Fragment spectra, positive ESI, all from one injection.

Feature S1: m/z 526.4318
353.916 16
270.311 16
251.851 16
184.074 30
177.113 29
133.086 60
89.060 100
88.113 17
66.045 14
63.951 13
Fragments with one fitting formula: 133.086 C6H13O3+, 89.060 C4H9O2+, 88.113 C5H14N+. Commonly read as 133.086 (polyethylene glycol unit), 89.060 (polyethylene glycol unit), though other structures fit. Observed at 369 s. CE 30.

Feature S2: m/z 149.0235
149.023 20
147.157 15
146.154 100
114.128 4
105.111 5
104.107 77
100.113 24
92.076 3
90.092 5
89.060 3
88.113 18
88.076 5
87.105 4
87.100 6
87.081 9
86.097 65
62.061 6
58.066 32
No confident match or formula. Observed at 371 s. CE 30.

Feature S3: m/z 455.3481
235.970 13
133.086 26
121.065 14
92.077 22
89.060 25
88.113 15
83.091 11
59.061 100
Best ion formula, uncertain: C25H47N2O5+. Another ion of the same compound would help confirm this. Estimated probability 0.79. Observed at 371 s. CE 30.
Annotated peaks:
  121.065 C8H9O+
  88.113 C5H14N+
  59.061 C2H7N2+

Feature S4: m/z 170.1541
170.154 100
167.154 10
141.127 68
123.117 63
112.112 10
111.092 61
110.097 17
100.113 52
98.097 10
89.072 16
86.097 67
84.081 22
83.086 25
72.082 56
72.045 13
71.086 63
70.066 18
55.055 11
Ion C10H20NO+, likely [M+H]+ of C10H19NO; structure open. Estimated probability 0.84. Observed at 371 s. CE 30.
Annotated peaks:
  170.154 precursor
  141.127 C9H17O+
  123.117 C9H15+
  112.112 C7H14N+
  110.097 C7H12N+
  100.113 C6H14N+
  98.097 C6H12N+
  86.097 C5H12N+
  84.081 C5H10N+
  83.086 C6H11+
  72.082 C4H10N+
  72.045 C3H6NO+
  71.086 C5H11+
  70.066 C4H8N+
  55.055 C4H7+

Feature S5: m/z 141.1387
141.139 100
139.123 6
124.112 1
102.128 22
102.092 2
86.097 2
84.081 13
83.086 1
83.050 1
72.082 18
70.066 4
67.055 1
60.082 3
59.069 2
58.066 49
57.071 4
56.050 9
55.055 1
Ion C8H17N2+, likely [M+H]+ of C8H16N2; structure open. Estimated probability 0.72. Observed at 372 s. CE 30.
Annotated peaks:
  141.139 precursor
  102.128 C6H16N+
  86.097 C5H12N+
  84.081 C5H10N+
  72.082 C4H10N+
  70.066 C4H8N+
  60.082 C3H10N+
  58.066 C3H8N+
  57.071 C4H9+
  56.050 C3H6N+

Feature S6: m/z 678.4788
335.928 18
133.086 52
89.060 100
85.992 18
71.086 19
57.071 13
[M+NH4]+ of C35H64O11; a weak lead is CCCCCCCCCc1ccc(OCCOCCOCCOCCOCCOCCOCCOCCOCCOCCO)cc1 or something close to it. Estimated probability 0.50. Observed at 373 s. CE 30.
Possible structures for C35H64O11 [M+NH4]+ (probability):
  CCCCCCCCCc1ccc(OCCOCCOCCOCCOCCOCCOCCOCCOCCOCCO)cc1 (29%)
  CCCCCCCCCc1ccccc1OCCOCCOCCOCCOCCOCCOCCOCCOCCOCCO (4%)
  something else (67%)
Annotated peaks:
  133.086 C6H13O3+
  89.060 C4H9O2+
  71.086 C5H11+
  57.071 C4H9+

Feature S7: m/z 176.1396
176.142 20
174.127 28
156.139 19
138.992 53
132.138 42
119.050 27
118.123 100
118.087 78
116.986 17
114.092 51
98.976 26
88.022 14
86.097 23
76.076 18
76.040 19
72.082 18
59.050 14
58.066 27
Fragments with one fitting formula: 118.123 C6H16NO+, 118.087 C5H12NO2+, 114.092 C6H12NO+, 86.097 C5H12N+, 76.076 C3H10NO+, 76.040 C2H6NO2+. Commonly read as 86.097 (leucine or isoleucine immonium), though other structures fit. Observed at 373 s. CE 30.

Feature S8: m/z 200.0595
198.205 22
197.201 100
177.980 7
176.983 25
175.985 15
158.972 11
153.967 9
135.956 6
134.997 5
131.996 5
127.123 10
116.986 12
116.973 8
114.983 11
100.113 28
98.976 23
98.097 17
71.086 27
Not annotated. The spectrum may be mixed. Observed at 373 s. CE 30.

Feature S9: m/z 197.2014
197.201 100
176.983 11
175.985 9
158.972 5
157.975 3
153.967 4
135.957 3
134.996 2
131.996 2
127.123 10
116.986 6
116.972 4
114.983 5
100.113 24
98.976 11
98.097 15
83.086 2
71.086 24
Best ion formula, uncertain: C12H25N2+. This spectrum alone may not be enough to confirm it. Estimated probability 0.78. Observed at 374 s. CE 30.
Annotated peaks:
  197.201 precursor
  127.123 C7H15N2+
  100.113 C6H14N+
  98.097 C6H12N+
  83.086 C6H11+
  71.086 C5H11+

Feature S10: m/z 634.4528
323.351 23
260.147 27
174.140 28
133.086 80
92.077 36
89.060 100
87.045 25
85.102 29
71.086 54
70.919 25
[M+NH4]+ of C33H60O10; probably Nonoxynol-9, CCCCCCCCCc1ccc(OCCOCCOCCOCCOCCOCCOCCOCCOCCO)cc1 or a near isomer. Estimated probability 0.89. Observed at 374 s. CE 30.
Possible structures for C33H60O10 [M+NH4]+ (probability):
  Nonoxynol-9, CCCCCCCCCc1ccc(OCCOCCOCCOCCOCCOCCOCCOCCOCCO)cc1 (33%)
  CCCCCCCCCC(O)(COCCOCCOCCOCCOCCOCCOCCOCCO)c1ccccc1 (3%)
  something else (64%)
Annotated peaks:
  174.140 C13H18+•
  133.086 C6H13O3+
  89.060 C4H9O2+
  87.045 C4H7O2+
  85.102 C6H13+
  71.086 C5H11+

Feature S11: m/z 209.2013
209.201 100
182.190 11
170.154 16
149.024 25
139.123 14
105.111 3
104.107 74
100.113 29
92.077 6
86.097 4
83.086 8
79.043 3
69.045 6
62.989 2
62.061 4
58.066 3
Best ion formula, uncertain: C13H25N2+. This spectrum alone may not be enough to confirm it. Observed at 376 s. CE 30.

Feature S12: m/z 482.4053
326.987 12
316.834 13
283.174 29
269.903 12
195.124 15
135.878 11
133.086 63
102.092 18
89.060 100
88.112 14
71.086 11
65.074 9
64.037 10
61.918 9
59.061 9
Ion C25H56NO7+, likely [M+NH4]+ of C25H52O7; structure open. Likely class: Organooxygen compounds. Estimated probability 0.87. Observed at 376 s. CE 30.
Possible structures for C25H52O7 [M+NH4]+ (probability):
  CCCCCCCCCCCCCOCCOCCOCCOCCOCCOCCO (28%)
  CCCCCCCCCCCC(C)OCCOCCOCCOCCOCCOCCO (in silico) (6%)
  something else (66%)
Annotated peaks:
  195.124 C8H19O5+
  71.086 C5H11+

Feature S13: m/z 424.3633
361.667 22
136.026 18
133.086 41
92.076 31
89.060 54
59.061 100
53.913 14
Best ion formula, uncertain: C22H50NO6+. This scan alone may not settle the call. Much of the strong signal is not assigned to this ion. Observed at 377 s. CE 30.

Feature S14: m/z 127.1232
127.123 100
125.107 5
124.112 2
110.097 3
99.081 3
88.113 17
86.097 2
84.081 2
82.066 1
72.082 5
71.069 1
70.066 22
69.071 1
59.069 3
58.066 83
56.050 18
Ion C7H15N2+, likely [M+H]+ of C7H14N2; structure open. Estimated probability 0.71. Observed at 378 s. CE 30.
Annotated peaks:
  127.123 precursor
  88.113 C5H14N+
  72.082 C4H10N+
  70.066 C4H8N+
  58.066 C3H8N+
  56.050 C3H6N+

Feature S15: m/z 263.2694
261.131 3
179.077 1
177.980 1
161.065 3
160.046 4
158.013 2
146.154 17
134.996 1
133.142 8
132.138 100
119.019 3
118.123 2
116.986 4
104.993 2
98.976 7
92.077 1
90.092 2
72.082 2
Ion C14H35N2O2+, likely [2M+H]+ of C7H17NO; structure open. Likely class: Organonitrogen compounds. Another ion of the same compound would help confirm this. Estimated probability 0.72. Observed at 378 s. CE 30.
Annotated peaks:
  146.154 C8H20NO+
  132.138 C7H18NO+

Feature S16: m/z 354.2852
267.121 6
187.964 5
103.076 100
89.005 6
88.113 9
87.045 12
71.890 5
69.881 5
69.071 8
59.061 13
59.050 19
Ion C17H40NO6+, likely [M+NH4]+ of C17H36O6; structure open. This scan alone may not settle the call. Estimated probability 0.88. Observed at 378 s. CE 30.
Possible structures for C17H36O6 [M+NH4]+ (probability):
  CCCCOCCOCCOCOCCOCCOCCCC (38%)
  something else (62%)
Annotated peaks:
  103.076 C5H11O2+
  87.045 C4H7O2+
  69.071 C5H9+
  59.050 C3H7O+

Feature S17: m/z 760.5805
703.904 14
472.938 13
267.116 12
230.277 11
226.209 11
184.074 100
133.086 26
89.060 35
Fragments with one fitting formula: 133.086 C6H13O3+, 89.060 C4H9O2+. Commonly read as 133.086 (polyethylene glycol unit), 89.060 (polyethylene glycol unit), though other structures fit. Observed at 378 s. CE 30.

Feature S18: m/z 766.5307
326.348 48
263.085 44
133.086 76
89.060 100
Best ion formula, uncertain: C39H76NO13+. Estimated probability 0.56. Observed at 378 s. CE 30.
Possible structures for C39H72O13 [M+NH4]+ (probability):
  CCCCCCCCCc1ccc(OCCOCCOCCOCCOCCOCCOCCOCCOCCOCCOCCOCCO)cc1 (15%)
  something else (85%)
Annotated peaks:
  133.086 C6H13O3+
  89.060 C4H9O2+

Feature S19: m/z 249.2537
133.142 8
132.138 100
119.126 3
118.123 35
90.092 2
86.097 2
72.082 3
Fragments with one fitting formula: 132.138 C7H18NO+, 118.123 C6H16NO+. Observed at 380 s. CE 30.

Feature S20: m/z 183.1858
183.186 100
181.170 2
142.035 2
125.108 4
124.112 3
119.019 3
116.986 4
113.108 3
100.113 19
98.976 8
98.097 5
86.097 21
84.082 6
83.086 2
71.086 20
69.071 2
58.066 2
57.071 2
Ion C11H23N2+, likely [M+H]+ of C11H22N2; structure open. Estimated probability 0.82. Observed at 380 s. CE 30.
Annotated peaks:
  183.186 precursor
  125.108 C7H13N2+
  124.112 C8H14N+
  113.108 C6H13N2+
  100.113 C6H14N+
  98.097 C6H12N+
  86.097 C5H12N+
  84.082 C5H10N+
  83.086 C6H11+
  71.086 C5H11+
  69.071 C5H9+
  58.066 C3H8N+
  57.071 C4H9+

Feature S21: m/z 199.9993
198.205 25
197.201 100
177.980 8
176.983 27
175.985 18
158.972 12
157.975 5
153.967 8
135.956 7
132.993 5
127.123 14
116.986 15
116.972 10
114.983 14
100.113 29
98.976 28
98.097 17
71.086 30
No annotation. The spectrum may be mixed. Observed at 380 s. CE 30.

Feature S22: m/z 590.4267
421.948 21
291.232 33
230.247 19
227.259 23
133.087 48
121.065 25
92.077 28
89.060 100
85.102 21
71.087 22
Best ion formula, uncertain: C31H60NO9+. Estimated probability 0.57. Observed at 380 s. CE 30.
Possible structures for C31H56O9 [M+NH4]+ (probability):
  CCCCCCCCCc1ccc(OCCOCCOCCOCCOCCOCCOCCOCCO)cc1 (45%)
  something else (55%)
Annotated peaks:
  291.232 C19H31O2+
  121.065 C8H9O+
  85.102 C6H13+
  71.087 C5H11+

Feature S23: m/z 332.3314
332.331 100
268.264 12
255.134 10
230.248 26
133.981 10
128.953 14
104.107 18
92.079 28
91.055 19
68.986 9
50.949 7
The ion is C23H42N+. This scan alone may not settle the call. Observed at 380 s. CE 30.

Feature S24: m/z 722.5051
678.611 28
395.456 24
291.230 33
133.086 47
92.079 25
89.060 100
Best ion formula, uncertain: C37H72NO12+. This spectrum alone may not be enough to confirm it. Estimated probability 0.72. Observed at 380 s. CE 30.
Possible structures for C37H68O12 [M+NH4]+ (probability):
  CCCCCCCCCc1ccc(OCCOCCOCCOCCOCCOCCOCCOCCOCCOCCOCCO)cc1 (14%)
  something else (86%)
Annotated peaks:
  133.086 C6H13O3+
  89.060 C4H9O2+

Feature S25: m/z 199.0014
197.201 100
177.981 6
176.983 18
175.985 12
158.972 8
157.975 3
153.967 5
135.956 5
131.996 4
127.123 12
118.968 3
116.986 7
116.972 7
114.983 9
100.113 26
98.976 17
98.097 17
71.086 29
No confident match or formula. The spectrum may be mixed. Observed at 380 s. CE 30.

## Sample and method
Organism: Homo sapiens
Instrument: Thermo Q Exactive Orbitrap
Run details: strain: K562; genotype: IFITM3 overexpression; material: cultured cells; chromatography: Reversed phase; ACQUITY UPLC HSS T3 (150 x 2.1mm,1.8um); group: K562 Oe-IFITM3
Title: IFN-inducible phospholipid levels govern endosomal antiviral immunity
